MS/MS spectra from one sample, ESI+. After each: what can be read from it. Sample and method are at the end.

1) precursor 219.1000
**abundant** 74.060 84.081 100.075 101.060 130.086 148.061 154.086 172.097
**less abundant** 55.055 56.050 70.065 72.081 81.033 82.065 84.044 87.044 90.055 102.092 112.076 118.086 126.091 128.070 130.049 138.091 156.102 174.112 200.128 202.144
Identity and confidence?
Small ions: 156.102 C8H14NO2+, 138.091 C8H12NO+, 126.091 C7H12NO+, 112.076 C6H10NO+, 102.092 C5H12NO+, 101.060 C5H9O2+, 100.075 C5H10NO+, 87.044 C4H7O2+, 84.081 C5H10N+, 84.044 C4H6NO+, 82.065 C5H8N+, 81.033 C5H5O+, 74.060 C3H8NO+, 72.081 C4H10N+, 70.065 C4H8N+, 56.050 C3H6N+, 55.055 C4H7+. Possible markers: 84.081 (lysine or pipecolate immonium), 84.044 (glutamate or glutamine fragment). Eluted at 0.3 min.

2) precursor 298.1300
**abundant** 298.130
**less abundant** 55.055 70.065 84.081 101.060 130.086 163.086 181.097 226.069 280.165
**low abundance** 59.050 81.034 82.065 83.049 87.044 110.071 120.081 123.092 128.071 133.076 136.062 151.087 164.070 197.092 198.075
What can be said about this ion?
Small ions: 151.087 C8H11N2O+, 136.062 C5H6N5+, 133.076 C8H9N2+, 130.086 C6H12NO2+, 123.092 C7H11N2+, 120.081 C8H10N+, 110.071 C5H8N3+, 101.060 C5H9O2+, 87.044 C4H7O2+, 84.081 C5H10N+, 83.049 C5H7O+, 82.065 C5H8N+, 81.034 C5H5O+, 70.065 C4H8N+, 59.050 C3H7O+, 55.055 C4H7+. Possible markers: 136.062 (protonated adenine), 120.081 (phenylalanine immonium), 84.081 (lysine or pipecolate immonium). Eluted at 0.5 min.

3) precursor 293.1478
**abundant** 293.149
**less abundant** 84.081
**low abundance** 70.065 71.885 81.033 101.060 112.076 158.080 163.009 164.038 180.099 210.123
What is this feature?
Ion formula probably C15H21N2O4+. A better scan would help confirm this. Estimated probability 0.62. Eluted at 0.6 min.
Fragment ions: 70.065 = C4H8N+; 81.033 = C5H5O+; 84.081 = C5H10N+; 101.060 = C5H9O2+; 112.076 = C6H10NO+; 158.080 = C7H12NO3+; 293.149 = C15H21N2O4+ (precursor)

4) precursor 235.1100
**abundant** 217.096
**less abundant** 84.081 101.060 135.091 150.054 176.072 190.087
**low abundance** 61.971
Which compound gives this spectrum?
Ion formula probably C9H19N2O3S+. A better scan would help confirm this. Eluted at 0.6 min.

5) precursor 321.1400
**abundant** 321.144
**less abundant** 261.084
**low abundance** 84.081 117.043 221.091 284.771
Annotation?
Ranked ion formulas (unconfirmed): C17H19F2N2O2+, score 0.15. Small ions: 84.081 C5H10N+. Possible markers: 84.081 (lysine or pipecolate immonium). Eluted at 0.6 min.

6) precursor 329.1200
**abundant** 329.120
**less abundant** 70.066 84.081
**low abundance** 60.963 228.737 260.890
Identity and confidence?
Small ions: 84.081 C5H10N+, 70.066 C4H8N+. Possible markers: 84.081 (lysine or pipecolate immonium), 70.066 (proline immonium). Eluted at 0.6 min.

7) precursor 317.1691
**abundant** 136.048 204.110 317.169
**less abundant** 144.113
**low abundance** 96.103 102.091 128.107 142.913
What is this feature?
Small ions: 128.107 C7H14NO+, 102.091 C5H12NO+. Eluted at 1.0 min.

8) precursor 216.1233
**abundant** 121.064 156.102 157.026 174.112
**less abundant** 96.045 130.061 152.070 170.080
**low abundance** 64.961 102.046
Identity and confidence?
C10H18NO4+; most likely C10H17NO4 as [M+H]+. No structure assigned. Estimated probability 0.71. Eluted at 1.0 min.
Fragment ions: 96.045 = C5H6NO+; 121.064 = C8H9O+ (loss of C2H9NO3); 152.070 = C8H10NO2+ (loss of C2H8O2); 156.102 = C8H14NO2+ (loss of C2H4O2); 170.080 = C8H12NO3+ (loss of C2H6O); 174.112 = C8H16NO3+ (loss of C2H2O)

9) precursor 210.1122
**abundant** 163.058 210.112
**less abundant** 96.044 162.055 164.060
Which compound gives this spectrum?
The ion is C11H16NO3+. A better scan would help confirm this. Much of the strong signal is not assigned to this ion. Eluted at 1.5 min.

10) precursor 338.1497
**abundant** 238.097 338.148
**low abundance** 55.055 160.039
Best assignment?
C19H20N3O3+; most likely C19H19N3O3 as [M+H]+. No structure assigned. Estimated probability 0.80. Eluted at 2.2 min.
Fragment ions: 55.055 = C4H7+; 160.039 = C9H6NO2+; 238.097 = C14H12N3O+; 338.148 = C19H20N3O3+ (precursor)

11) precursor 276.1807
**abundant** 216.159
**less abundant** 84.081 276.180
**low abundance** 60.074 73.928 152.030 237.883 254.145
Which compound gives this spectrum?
C13H26NO5+; most likely C13H25NO5 as [M+H]+. No structure assigned. A better scan would help confirm this. Estimated probability 0.89. Eluted at 2.3 min.
Fragment ions: 84.081 = C5H10N+; 216.159 = C11H22NO3+ (loss of C2H4O2); 276.180 = C13H26NO5+ (precursor)

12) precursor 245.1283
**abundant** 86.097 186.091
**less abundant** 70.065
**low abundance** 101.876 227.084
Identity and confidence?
C14H17N2O2+; most likely C14H16N2O2 as [M+H]+. No structure assigned. Estimated probability 0.80. Eluted at 2.3 min.
Fragment ions: 70.065 = C4H8N+; 86.097 = C5H12N+; 186.091 = C12H12NO+ (loss of C2H5NO)

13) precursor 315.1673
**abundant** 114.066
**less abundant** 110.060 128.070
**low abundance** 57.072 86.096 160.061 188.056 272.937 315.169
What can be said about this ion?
Small ions: 128.070 C6H10NO2+, 114.066 C4H8N3O+, 110.060 C6H8NO+. Eluted at 2.5 min.

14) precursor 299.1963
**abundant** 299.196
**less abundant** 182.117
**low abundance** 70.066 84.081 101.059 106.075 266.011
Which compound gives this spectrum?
Ion formula probably C15H27N2O4+. Another ion of the same compound would help confirm this. Estimated probability 0.53. Eluted at 2.6 min.
Fragment ions: 70.066 = C4H8N+; 84.081 = C5H10N+; 101.059 = C5H9O2+; 182.117 = C10H16NO2+; 299.196 = C15H27N2O4+ (precursor)

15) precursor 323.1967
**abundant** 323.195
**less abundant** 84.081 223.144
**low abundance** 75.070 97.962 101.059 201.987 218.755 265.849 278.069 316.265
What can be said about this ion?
Ranked ion formulas (unconfirmed): C17H27N2O4+, score 0.13. Small ions: 101.059 C5H9O2+, 84.081 C5H10N+. Possible markers: 84.081 (lysine or pipecolate immonium). Eluted at 2.6 min.

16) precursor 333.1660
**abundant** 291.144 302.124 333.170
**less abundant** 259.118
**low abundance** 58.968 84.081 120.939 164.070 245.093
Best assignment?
Ranked ion formulas (unconfirmed): C15H29N2O2S2+, score 0.26. Neutral losses: CH5N to 302.124. Small ions: 84.081 C5H10N+. Eluted at 2.9 min.

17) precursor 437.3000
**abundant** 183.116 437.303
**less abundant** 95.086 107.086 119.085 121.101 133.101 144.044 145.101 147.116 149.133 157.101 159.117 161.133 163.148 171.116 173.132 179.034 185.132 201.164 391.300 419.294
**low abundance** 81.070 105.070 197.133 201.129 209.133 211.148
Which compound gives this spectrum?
Small ions: 173.132 C13H17+, 171.116 C13H15+, 163.148 C12H19+, 161.133 C12H17+, 159.117 C12H15+, 157.101 C12H13+, 149.133 C11H17+, 147.116 C11H15+, 145.101 C11H13+, 133.101 C10H13+, 121.101 C9H13+, 119.085 C9H11+, 107.086 C8H11+, 105.070 C8H9+, 95.086 C7H11+, 81.070 C6H9+. Eluted at 4.3 min.

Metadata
Source: Rattus
Acquired on: Q Exactive
Preparation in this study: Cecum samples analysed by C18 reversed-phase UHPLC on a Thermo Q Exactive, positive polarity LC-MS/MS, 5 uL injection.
Material: cecum
Method: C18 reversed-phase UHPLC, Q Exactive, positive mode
Title: SEED - Rat Cecum
Accession: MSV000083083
